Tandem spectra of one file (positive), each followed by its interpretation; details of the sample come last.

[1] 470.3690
456.0897:76 455.9963:126 424.2840:71 382.3455:58 373.2570:62 339.2673:93 329.1745:101 327.2006:112[C14H31O8+] 303.1703:158 276.9127:59 259.2284:69 239.1485:66[C10H23O6+] 177.1123:214[C8H17O4+] 154.9658:59 133.0855:999[C6H13O3+] 129.9835:60 127.1481:72[C9H19+] 124.9528:62 89.0592:837[C4H9O2+] 85.1011:162[C6H13+] 71.0853:191[C5H11+] 69.0696:91[C5H9+] 52.9176:60
ID: Tentatively CCCCCCCCCOCCOCCOCCOCCOCCOCCOCCO (C23H48O8, [M+NH4]+). Class: Organooxygen compounds. Estimated probability 0.56. Eluted at 544 s.
Possible structures for C23H48O8 [M+NH4]+ (probability): CCCCCCCCCOCCOCCOCCOCCOCCOCCOCCO: 0.56; none of these: 0.44

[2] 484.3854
445.7131:22 417.1656:27 393.4597:27 376.7960:27 327.1998:119[C14H31O8+] 307.9856:24 296.8109:23 283.1745:59[C12H27O7+] 239.1475:38 229.2152:53[C14H29O2+] 228.1179:24 221.1368:41[C10H21O5+] 177.1117:284[C8H17O4+] 141.1632:73[C10H21+] 133.0855:999[C6H13O3+] 131.1439:21 117.0905:25 117.0541:160[C5H9O3+] 98.9273:21 89.0592:819[C4H9O2+] 85.1007:293[C6H13+] 84.9645:24 83.0849:43[C6H11+] 74.0372:22 73.0646:28 71.0851:229[C5H11+] 65.0761:22 57.0696:86[C4H9+]
ID: Tentatively CCCCCCCCCCOCCOCCOCCOCCOCCOCCOCCO or a related isomer (C24H50O8, [M+NH4]+). Class: Organooxygen compounds. Estimated probability 0.65. Eluted at 556 s.
Possible structures for C24H50O8 [M+NH4]+ (probability): CCCCCCCCCCOCCOCCOCCOCCOCCOCCOCCO: 0.65; none of these: 0.35

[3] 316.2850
316.2841:338[C18H38NO3+ precursor] 298.2738:32 256.2349:121 255.2316:679[C16H31O2+ (loss of C2H7NO)] 107.0890:51 106.0858:934[C4H12NO2+] 89.0785:44 88.0753:999[C4H10NO+] 70.0648:48[C4H8N+]
ID: [M+H]+ of C18H37NO3; probably N,N-bis(2-hydroxyethyl)tetradecanamide, CCCCCCCCCCCCCC(=O)N(CCO)CCO or a near isomer. Class: Fatty Acyls. Estimated probability 0.73. Eluted at 565 s.
Possible structures for C18H37NO3 [M+H]+ (probability): N,N-bis(2-hydroxyethyl)tetradecanamide, CCCCCCCCCCCCCC(=O)N(CCO)CCO: 0.73; none of these: 0.27

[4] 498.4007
481.0004:101 480.2712:115 479.9974:113 449.9106:57 438.2673:66 396.1135:52 390.9536:59 386.2137:64 341.2015:54 331.3197:51[C20H43O3+] 327.2012:124 267.9625:53 260.0593:62 187.9846:55 177.1121:302[C8H17O4+] 174.1106:54 173.1531:232[C10H21O2+] 168.0839:53 147.1175:58 133.0853:999[C6H13O3+] 127.1200:53 117.0909:169[C6H13O2+] 117.0548:103[C5H9O3+] 115.1119:193[C7H15O+] 115.0748:56[C6H11O2+] 107.0704:88[C4H11O3+] 106.1451:55 106.0057:49 101.0958:59[C6H13O+] 97.8639:54 97.1010:92[C7H13+] 89.0592:820[C4H9O2+] 85.1008:267[C6H13+] 71.0856:189[C5H11+] 59.0489:330[C3H7O+] 57.0702:111[C4H9+]
ID: C25H56NO8+; most likely C25H52O8 as [M+NH4]+. No structure assigned. Estimated probability 0.75. Eluted at 573 s.
Possible structures for C25H52O8 [M+NH4]+ (probability): CCCCCCCCCCCOCCOCCOCCOCCOCCOCCOCCO: 0.30; CCCCCCOCCOCCOCCOCCOCCOCCOCCOCCCCC: 0.09; none of these: 0.61

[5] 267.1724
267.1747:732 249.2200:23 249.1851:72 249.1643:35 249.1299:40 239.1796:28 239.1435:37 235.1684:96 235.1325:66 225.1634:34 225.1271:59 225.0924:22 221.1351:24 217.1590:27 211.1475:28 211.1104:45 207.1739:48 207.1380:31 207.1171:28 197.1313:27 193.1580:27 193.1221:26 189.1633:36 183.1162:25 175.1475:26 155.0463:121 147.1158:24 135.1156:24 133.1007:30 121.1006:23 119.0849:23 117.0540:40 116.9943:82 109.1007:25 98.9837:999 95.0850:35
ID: Candidate ion formulas, none certain: C12H28O4P+, score 0.50. Top candidate: [M+H]+ of C12H27O4P. If C12H28O4P+: assigned ions: 155.0463 C4H12O4P+, 98.9837 H4O4P+. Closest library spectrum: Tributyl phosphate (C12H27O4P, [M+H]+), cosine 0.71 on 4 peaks; too weak to name it. Eluted at 558 s.

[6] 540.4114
527.9952:119 520.1301:55 519.9122:52 478.3496:46 406.4297:43 331.7346:46 314.2509:49 233.7717:44 203.1070:49 192.9900:46 177.8753:46 175.7844:51 158.8457:50 157.1218:999[C9H17O2+] 133.0685:46 122.1522:44 117.0909:161[C6H13O2+] 115.0751:389[C6H11O2+] 102.1183:41 101.0960:48[C6H13O+] 99.0800:370[C6H11O+] 97.0643:52[C6H9O+] 97.0314:41 81.0698:118[C6H9+] 69.0250:38 66.0667:42 59.0493:189[C3H7O+] 58.0054:41 57.0331:485[C3H5O+]
ID: C27H58NO9+; most likely C27H54O9 as [M+NH4]+. No structure assigned. Class: Organooxygen compounds. Estimated probability 0.87. Eluted at 551 s.
Possible structures for C27H54O9 [M+NH4]+ (probability): C=CCOCC(C)OCC(C)OCC(C)OCC(C)OCC(C)OCC(C)OCC(C)OCC(C)O (in silico): 0.19; C=CCOC(C)COC(C)COC(C)COC(C)COC(C)COC(C)COC(C)COC(C)CO (in silico): 0.03; none of these: 0.78

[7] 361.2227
343.2993:351 343.2626:999 343.2259:636 329.2487:396 329.2110:466 325.2516:335 315.2314:334 301.2507:256 301.2166:405 287.2009:257 269.3036:259 268.2990:983 185.0808:271[C9H13O4+] 175.1484:280[C13H19+] 173.1322:284[C13H17+] 163.1475:290[C12H19+] 161.1322:285[C12H17+] 159.1163:260[C12H15+] 149.1327:365[C11H17+] 147.1166:285[C11H15+] 135.1162:465[C10H15+] 133.0999:292[C10H13+] 129.0177:411[C5H5O4+] 123.1160:384[C9H15+] 121.1009:351[C9H13+] 119.0851:373[C9H11+] 111.1163:337[C8H15+] 109.1006:627[C8H13+] 107.0847:323[C8H11+] 97.1007:415[C7H13+] 95.0851:614[C7H11+] 91.0537:510[C7H7+] 89.0592:307[C4H9O2+] 81.0693:377[C6H9+] 69.0698:264[C5H9+]
ID: Ion formula C18H33O7+; adduct and structure open. A better scan would help confirm this. Estimated probability 0.98. Eluted at 583 s.

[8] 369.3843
369.3822:987[C23H49N2O+ precursor] 361.0016:28 359.9998:98 325.3286:43 324.3253:999[C21H42NO+ (loss of C2H7N)]
ID: C23H49N2O+; most likely C23H48N2O as [M+H]+. No structure assigned. Estimated probability 0.87. Eluted at 570 s.
Possible structures for C23H48N2O [M+H]+ (probability): Stearamidopropyl dimethylamine, CCCCCCCCCCCCCCCCCC(=O)NCCCN(C)C: 0.36; N-[3-(dimethylamino)propyl]-16-methylheptadecanamide, CC(C)CCCCCCCCCCCCCCC(=O)NCCCN(C)C: 0.24; N-[1-(dimethylamino)propan-2-yl]octadecanamide, CCCCCCCCCCCCCCCCCC(=O)NC(C)CN(C)C: 0.07; none of these: 0.33

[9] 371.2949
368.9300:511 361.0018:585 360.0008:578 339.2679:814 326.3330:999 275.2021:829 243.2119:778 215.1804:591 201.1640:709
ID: Tentative composition C25H39O2+. Eluted at 572 s.

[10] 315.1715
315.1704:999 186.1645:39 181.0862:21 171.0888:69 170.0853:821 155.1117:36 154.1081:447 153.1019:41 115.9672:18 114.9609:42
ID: Small ions: 154.1081 C6H12N5+, 153.1019 C8H13N2O+. No formula scored well. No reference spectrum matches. Eluted at 557 s.

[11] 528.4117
371.2264:39 327.2014:22 283.1749:26 273.2417:28 239.1483:31 229.2156:49[C14H29O2+] 221.1381:38 185.1899:23 177.1117:289[C8H17O4+] 151.0958:24 141.1633:76[C10H21+] 133.0855:999[C6H13O3+] 131.0696:22 117.0907:91[C6H13O2+] 117.0541:49[C5H9O3+] 107.0700:64[C4H11O3+] 99.1165:41[C7H15+] 89.0593:880[C4H9O2+] 87.0436:49[C4H7O2+] 85.1008:311[C6H13+] 83.0852:57[C6H11+] 73.0644:43[C4H9O+] 71.0851:214[C5H11+] 57.0696:69[C4H9+]
ID: [M+NH4]+ of C26H54O9; probably CCCCCCCCCCOCCOCCOCCOCCOCCOCCOCCOCCO or a near isomer. Class: Organooxygen compounds. Estimated probability 0.71. Eluted at 554 s.
Possible structures for C26H54O9 [M+NH4]+ (probability): CCCCCCCCCCOCCOCCOCCOCCOCCOCCOCCOCCO: 0.71; none of these: 0.29

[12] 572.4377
496.9397:34 491.9984:31 486.3009:67 430.9823:33 399.0439:35 398.9242:31 327.2015:32 324.1570:40 266.8297:36 239.1508:75 211.2141:34 186.1290:32 177.1118:237[C8H17O4+] 133.0854:999[C6H13O3+] 128.0221:31 124.1266:33 117.0914:64[C6H13O2+] 107.0703:58[C4H11O3+] 105.0915:30 99.0023:33 89.0592:918[C4H9O2+] 87.0438:58[C4H7O2+] 85.1008:145[C6H13+] 83.0852:30 73.0921:34 71.0851:277[C5H11+] 59.0489:30 57.0701:108[C4H9+]
ID: Tentatively CCCCCCCCCCOCCOCCOCCOCCOCCOCCOCCOCCOCCO or a related isomer (C28H58O10, [M+NH4]+). Estimated probability 0.51. Eluted at 563 s.
Possible structures for C28H58O10 [M+NH4]+ (probability): CCCCCCCCCCOCCOCCOCCOCCOCCOCCOCCOCCOCCO: 0.51; CC(C)CCCCCCCOCCOCCOCCOCCOCCOCCOCCOCCOCCO: 0.04; none of these: 0.45

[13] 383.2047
383.2032:999[C18H32NaO7+ precursor] 352.2358:6 351.2335:7 328.1439:36 327.1407:144[C14H24NaO7+ (loss of C4H8)] 282.1383:9 281.1353:39[C13H22NaO5+] 268.1230:15 267.1198:69[C12H20NaO5+] 253.0681:7[C10H14NaO6+] 207.0624:6[C9H12NaO4+]
ID: [M+Na]+ of C18H32O7, probably Tributyl citrate, CCCCOC(=O)CC(O)(CC(=O)OCCCC)C(=O)OCCCC. Class: Carboxylic acids and derivatives. Estimated probability 0.86. Eluted at 582 s.
Possible structures for C18H32O7 [M+Na]+ (probability): Tributyl citrate, CCCCOC(=O)CC(O)(CC(=O)OCCCC)C(=O)OCCCC: 0.86; tris(2-methylpropyl) 2-hydroxypropane-1,2,3-tricarboxylate, CC(C)COC(=O)CC(O)(CC(=O)OCC(C)C)C(=O)OCC(C)C: 0.06; none of these: 0.08

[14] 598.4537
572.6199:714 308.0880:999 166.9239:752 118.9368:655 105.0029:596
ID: Ion formula C30H64NO10+; adduct and structure open. A better scan would help confirm this. Eluted at 568 s.

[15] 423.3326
405.2829:537 405.2419:229 353.2579:126 294.0090:113 213.1259:122 186.1270:109 158.8612:129 151.1124:173 149.9912:174 148.8706:118 147.1167:194[C11H15+] 137.1321:125[C10H17+] 133.1021:198 133.0855:781[C6H13O3+] 123.1168:195[C9H15+] 121.1015:194[C9H13+] 109.1013:192[C8H13+] 101.1363:112 97.1019:107 95.0855:222[C7H11+] 92.0042:93 89.0593:999[C4H9O2+] 85.1013:321[C6H13+] 71.0856:220[C5H11+] 51.9885:95
ID: Tentative composition C22H47O7+. Estimated probability 0.58. Eluted at 556 s.
Possible structures for C22H46O7 [M+H]+ (probability): CCCCCCCCCCOCCOCCOCCOCCOCCOCCO: 0.39; none of these: 0.61

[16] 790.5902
773.6901:28 765.9466:29 728.0779:33 645.4337:32 612.2327:31 568.9897:31 366.7755:32 357.9886:31 284.3189:33 240.9941:34 233.1728:63 218.0126:27 202.8388:29 175.1325:275[C9H19O3+] 163.0760:29 157.1217:74[C9H17O2+] 152.8504:33 144.8641:29 133.0855:45[C6H13O3+] 117.0905:999[C6H13O2+] 117.0540:86[C5H9O3+] 115.0747:247[C6H11O2+] 112.0856:28 101.0958:61[C6H13O+] 99.0798:70[C6H11O+] 97.0642:31 91.0538:28 87.0436:59[C4H7O2+] 83.0872:24 79.0902:28 69.0560:27 59.0490:98[C3H7O+] 58.9210:25
ID: [M+NH4]+ of C39H80O14, probably CC(O)COC(C)COC(C)COC(C)COC(C)COC(C)COC(C)COC(C)COC(C)COC(C)COC(C)COC(C)COC(C)CO. Class: Organooxygen compounds. Estimated probability 0.73. Eluted at 561 s.
Possible structures for C39H80O14 [M+NH4]+ (probability): CC(O)COC(C)COC(C)COC(C)COC(C)COC(C)COC(C)COC(C)COC(C)COC(C)COC(C)COC(C)COC(C)CO: 0.73; none of these: 0.27

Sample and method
Source given for the study: environmental samples
MS platform: LTQ Orbitrap Elite
Material: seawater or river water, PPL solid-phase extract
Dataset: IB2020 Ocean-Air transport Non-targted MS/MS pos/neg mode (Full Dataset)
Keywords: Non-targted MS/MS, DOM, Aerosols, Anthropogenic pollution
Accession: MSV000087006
